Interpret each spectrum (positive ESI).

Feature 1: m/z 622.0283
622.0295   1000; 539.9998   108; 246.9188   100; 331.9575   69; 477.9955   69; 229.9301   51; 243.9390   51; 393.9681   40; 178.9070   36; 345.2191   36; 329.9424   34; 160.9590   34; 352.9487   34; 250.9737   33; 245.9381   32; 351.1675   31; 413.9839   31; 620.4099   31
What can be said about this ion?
Unassigned. Elutes at 10.6 min.

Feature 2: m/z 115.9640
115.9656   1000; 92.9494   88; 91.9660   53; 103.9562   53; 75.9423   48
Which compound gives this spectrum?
Likely inorganic or metal-containing ion. Elutes at 10.5 min.

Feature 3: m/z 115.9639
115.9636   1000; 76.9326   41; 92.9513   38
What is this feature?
Likely inorganic or metal-containing ion. A better scan would help confirm this. Elutes at 10.5 min.

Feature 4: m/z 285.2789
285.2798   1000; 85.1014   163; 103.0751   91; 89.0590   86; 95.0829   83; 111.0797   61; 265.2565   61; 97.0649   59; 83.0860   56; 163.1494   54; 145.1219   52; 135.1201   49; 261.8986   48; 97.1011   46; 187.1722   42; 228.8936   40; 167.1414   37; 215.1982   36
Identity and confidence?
Ranked ion formulas (unconfirmed): C18H37O2+ 0.50. If right, neutral C18H36O2, [M+H]+. If C18H37O2+: fragments: 111.0797 C7H11O+, 103.0751 C5H11O2+, 97.0649 C6H9O+, 85.1014 C6H13+. Elutes at 11.1 min.

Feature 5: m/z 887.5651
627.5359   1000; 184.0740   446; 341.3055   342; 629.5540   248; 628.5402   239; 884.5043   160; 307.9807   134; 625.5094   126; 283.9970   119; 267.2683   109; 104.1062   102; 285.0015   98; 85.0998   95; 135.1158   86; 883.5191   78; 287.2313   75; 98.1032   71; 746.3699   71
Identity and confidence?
Small ions: 135.1158 C10H15+, 104.1062 C5H14NO+. Elutes at 10.6 min.

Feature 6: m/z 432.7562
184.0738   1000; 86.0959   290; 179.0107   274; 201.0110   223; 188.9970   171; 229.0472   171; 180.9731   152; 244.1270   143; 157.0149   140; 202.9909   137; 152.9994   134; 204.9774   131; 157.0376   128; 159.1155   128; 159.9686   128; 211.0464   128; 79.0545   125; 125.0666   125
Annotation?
Small ions: 86.0959 C5H12N+, 79.0545 C6H7+. Elutes at 10.9 min.

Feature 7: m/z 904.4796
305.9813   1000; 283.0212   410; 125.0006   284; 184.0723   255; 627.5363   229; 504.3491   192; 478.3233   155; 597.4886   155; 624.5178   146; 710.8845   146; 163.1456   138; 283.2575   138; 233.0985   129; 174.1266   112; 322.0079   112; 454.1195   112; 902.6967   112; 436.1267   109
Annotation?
Small ions: 174.1266 C12H16N+. Elutes at 10.8 min.

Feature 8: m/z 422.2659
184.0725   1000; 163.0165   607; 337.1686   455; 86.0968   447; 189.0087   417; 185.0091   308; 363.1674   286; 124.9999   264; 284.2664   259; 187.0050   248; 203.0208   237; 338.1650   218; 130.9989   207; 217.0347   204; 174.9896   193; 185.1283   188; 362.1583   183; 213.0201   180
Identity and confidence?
Fragments: 184.0725 C5H15NO4P+, 124.9999 C2H6O4P+, 86.0968 C5H12N+. Best ion formula, uncertain: C20H41NO6P+. Elutes at 11.0 min.

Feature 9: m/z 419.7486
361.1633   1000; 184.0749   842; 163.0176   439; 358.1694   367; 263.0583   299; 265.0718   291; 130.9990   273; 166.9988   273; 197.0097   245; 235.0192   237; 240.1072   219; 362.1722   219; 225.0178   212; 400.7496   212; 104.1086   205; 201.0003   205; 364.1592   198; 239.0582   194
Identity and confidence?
Unassigned. Elutes at 10.6 min.

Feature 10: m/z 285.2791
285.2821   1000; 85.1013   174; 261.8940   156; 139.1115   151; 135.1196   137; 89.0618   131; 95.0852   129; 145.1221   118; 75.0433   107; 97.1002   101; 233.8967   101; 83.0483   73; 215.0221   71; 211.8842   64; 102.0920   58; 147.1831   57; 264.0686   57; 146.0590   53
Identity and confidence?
Small ions: 145.1221 C8H17O2+, 97.1002 C7H13+, 85.1013 C6H13+, 75.0433 C3H7O2+. Elutes at 11.1 min.

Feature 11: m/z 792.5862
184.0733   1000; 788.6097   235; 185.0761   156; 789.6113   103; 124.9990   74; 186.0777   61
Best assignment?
Ion C46H83NO7P+, likely [M+H]+ of C46H82NO7P; structure open. Elutes at 11.0 min.

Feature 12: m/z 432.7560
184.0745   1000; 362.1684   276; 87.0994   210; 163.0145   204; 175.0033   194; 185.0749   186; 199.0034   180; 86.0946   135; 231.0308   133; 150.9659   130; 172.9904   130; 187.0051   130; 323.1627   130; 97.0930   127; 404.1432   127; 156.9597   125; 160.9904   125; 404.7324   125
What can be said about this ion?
No confident match or formula. Elutes at 10.8 min.

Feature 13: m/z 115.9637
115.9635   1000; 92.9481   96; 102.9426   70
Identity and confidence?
Likely inorganic or metal-containing ion. A better scan would help confirm this. Elutes at 11.2 min.

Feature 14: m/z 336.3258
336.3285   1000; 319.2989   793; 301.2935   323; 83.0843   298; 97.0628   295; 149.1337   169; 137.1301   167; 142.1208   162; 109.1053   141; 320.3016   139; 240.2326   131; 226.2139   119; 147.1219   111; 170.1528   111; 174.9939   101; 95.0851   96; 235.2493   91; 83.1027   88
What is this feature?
Neutral losses: NH3 to 319.2989. Small ions: 95.0851 C7H11+. Elutes at 10.7 min.

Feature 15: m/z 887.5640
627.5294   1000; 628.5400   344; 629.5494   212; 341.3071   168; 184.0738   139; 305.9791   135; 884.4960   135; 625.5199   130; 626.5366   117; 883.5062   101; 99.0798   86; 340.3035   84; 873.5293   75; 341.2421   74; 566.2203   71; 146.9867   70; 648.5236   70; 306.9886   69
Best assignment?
Fragment formulas: 629.5494 C41H73O4+, 625.5199 C41H69O4+. Best ion formula, uncertain: C47H84O13P+. Elutes at 10.6 min.

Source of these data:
Acquired on: maXis 4G
Run type: blank
Dataset: Nobel twin study blood plasma
